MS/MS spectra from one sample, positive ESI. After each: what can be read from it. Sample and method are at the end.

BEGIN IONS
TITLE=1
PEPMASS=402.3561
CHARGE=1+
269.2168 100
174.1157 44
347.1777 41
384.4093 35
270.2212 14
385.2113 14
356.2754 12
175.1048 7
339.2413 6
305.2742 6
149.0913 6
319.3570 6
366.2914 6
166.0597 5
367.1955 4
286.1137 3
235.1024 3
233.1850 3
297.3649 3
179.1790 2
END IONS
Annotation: The ion is C23H48NO4+. A better scan would help confirm this. Much of the strong signal is not assigned to this ion. Retention time: 26.0 min.

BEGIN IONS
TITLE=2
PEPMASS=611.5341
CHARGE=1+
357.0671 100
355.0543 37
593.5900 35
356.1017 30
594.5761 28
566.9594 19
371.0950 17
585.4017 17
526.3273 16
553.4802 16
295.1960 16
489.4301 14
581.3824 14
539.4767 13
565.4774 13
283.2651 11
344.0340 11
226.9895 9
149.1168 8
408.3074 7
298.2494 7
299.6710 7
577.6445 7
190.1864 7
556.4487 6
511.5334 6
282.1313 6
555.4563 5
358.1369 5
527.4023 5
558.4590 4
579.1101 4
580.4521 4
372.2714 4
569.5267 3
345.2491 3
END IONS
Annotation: Likely siloxane background ion. A better scan would help confirm this. Estimated probability 0.93. Retention time: 26.6 min.

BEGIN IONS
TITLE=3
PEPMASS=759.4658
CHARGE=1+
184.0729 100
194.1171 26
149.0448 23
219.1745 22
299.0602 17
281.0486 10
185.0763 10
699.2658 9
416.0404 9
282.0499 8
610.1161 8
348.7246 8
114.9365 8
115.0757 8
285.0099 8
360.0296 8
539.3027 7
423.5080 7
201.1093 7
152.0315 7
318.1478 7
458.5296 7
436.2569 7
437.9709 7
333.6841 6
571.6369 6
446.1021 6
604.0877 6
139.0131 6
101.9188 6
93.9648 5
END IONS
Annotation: Fragments with one fitting formula: 139.0131 C5H3N2O3+, 115.0757 C6H11O2+. Retention time: 26.6 min.

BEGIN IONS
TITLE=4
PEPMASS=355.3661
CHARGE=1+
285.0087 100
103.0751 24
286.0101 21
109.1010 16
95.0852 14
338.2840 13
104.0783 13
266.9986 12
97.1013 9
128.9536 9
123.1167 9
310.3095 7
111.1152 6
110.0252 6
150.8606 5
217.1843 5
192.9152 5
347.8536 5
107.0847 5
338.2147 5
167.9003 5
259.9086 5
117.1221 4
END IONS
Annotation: Likely siloxane background ion. Estimated probability 0.95. Retention time: 26.8 min.

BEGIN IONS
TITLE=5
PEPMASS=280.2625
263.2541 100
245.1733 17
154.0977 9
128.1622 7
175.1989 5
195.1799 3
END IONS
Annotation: The ion is C18H34NO+. A better scan would help confirm this. Much of the strong signal is not assigned to this ion. Retention time: 26.9 min.

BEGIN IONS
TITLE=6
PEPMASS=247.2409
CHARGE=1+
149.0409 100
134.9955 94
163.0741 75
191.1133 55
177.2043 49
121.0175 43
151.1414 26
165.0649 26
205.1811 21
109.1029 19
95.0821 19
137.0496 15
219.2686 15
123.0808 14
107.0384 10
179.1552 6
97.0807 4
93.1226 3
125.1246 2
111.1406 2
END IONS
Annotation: The ion is C18H31+. A better scan would help confirm this. Much of the strong signal is not assigned to this ion. Retention time: 26.9 min.

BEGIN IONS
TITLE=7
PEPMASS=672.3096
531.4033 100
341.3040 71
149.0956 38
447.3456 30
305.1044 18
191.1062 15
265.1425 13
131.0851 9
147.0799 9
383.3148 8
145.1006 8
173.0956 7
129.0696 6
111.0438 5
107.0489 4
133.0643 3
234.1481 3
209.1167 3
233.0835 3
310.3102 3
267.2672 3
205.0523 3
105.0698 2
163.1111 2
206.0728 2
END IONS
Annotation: Fragments with one fitting formula: 145.1006 C11H13+, 131.0851 C10H11+, 129.0696 C10H9+. Retention time: 27.1 min.

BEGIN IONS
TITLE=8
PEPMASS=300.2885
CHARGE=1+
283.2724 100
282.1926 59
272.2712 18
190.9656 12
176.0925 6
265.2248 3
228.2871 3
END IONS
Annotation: The ion is C18H38NO2+. Much of the strong signal is not assigned to this ion. Retention time: 27.4 min.

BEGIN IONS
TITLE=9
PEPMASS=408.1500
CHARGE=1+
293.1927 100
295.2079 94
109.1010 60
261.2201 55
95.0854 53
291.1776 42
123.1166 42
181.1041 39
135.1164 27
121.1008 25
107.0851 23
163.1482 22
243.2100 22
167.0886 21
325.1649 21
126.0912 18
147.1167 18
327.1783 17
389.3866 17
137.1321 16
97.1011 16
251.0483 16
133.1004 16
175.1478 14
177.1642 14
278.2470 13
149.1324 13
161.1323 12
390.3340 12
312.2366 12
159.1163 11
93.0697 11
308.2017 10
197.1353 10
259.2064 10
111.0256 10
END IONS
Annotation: Fragments with one fitting formula: 163.1482 C12H19+, 161.1323 C12H17+, 159.1163 C12H15+, 149.1324 C11H17+, 147.1167 C11H15+, 137.1321 C10H17+, 135.1164 C10H15+, 133.1004 C10H13+, 126.0912 C7H12NO+, 123.1166 C9H15+, 121.1008 C9H13+, 109.1010 C8H13+, 107.0851 C8H11+, 97.1011 C7H13+, 95.0854 C7H11+, 93.0697 C7H9+. Retention time: 27.4 min.

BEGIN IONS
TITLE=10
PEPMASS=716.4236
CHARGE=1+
191.1426 100 C13H19O+
151.0750 44 C9H11O2+
207.1375 40 C13H19O2+
184.0727 17 C9H12O4+•
135.0801 15 C9H11O+
149.0958 9 C10H13O+
117.0903 5 C6H13O2+
179.1422 4 C12H19O+
657.4236 4
165.0904 4
163.1480 3
189.1272 3
219.1752 2
341.3016 2
297.6801 2
163.1109 2
133.0839 2
END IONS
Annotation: Best ion formula, uncertain: C42H58N3O7+. Estimated probability 0.67. Retention time: 27.5 min.
Chance of each structure for C42H57N3O7 [M+H]+: 0.16 Cc1cc(C(C)(C)C)c(O)c(C)c1Cn1c(=O)n(Cc2c(C)cc(C(C)(C)C)c(O)c2C)c(=O)n(Cc2c(C)c(O)c(C(C)(C)C)c(O)c2C)c1=O (in silico); 0.84 not listed

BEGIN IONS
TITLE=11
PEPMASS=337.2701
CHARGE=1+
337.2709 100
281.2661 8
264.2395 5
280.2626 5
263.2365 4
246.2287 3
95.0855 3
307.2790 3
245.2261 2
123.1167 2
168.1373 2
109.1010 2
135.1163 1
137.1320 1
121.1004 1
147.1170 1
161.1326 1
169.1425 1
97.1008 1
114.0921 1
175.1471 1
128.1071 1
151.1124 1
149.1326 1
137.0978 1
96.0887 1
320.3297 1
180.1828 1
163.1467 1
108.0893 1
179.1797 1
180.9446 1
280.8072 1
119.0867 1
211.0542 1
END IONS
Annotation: Fragments with one fitting formula: 137.1320 C10H17+, 135.1163 C10H15+, 128.1071 C7H14NO+, 123.1167 C9H15+, 121.1004 C9H13+, 109.1010 C8H13+, 97.1008 C7H13+, 95.0855 C7H11+. Retention time: 27.8 min.

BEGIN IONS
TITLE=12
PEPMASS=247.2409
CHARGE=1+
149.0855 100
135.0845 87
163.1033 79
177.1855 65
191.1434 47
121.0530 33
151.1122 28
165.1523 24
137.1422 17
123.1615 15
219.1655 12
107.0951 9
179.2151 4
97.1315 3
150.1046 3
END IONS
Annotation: The ion is C18H31+. A better scan would help confirm this. Much of the strong signal is not assigned to this ion. Retention time: 28.0 min.

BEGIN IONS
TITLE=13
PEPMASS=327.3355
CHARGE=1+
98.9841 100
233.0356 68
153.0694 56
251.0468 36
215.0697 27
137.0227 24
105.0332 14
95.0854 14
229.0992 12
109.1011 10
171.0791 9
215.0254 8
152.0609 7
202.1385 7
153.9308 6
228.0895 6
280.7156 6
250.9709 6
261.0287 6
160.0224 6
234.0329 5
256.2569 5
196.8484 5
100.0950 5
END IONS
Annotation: Fragments with one fitting formula: 109.1011 C8H13+, 95.0854 C7H11+. Retention time: 28.0 min.

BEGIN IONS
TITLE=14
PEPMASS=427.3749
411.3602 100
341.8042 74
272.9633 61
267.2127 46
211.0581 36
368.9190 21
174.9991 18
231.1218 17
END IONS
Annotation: The ion is C26H51O4+. A better scan would help confirm this. Much of the strong signal is not assigned to this ion. Retention time: 28.6 min.

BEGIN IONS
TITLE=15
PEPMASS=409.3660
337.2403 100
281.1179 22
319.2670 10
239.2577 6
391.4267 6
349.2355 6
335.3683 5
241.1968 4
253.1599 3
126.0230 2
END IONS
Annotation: The ion is C26H49O3+. A better scan would help confirm this. Much of the strong signal is not assigned to this ion. Retention time: 28.7 min.

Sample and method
Source: Mus musculus
Instrument: LTQ Orbitrap Velos
Strain: C57BL/6J
Time: 6 days
Material: brain cortex
Method: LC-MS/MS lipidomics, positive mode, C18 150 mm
Treatment: wild-type West Nile virus
Extract: MPLEx chloroform/methanol, lipid phase
Title: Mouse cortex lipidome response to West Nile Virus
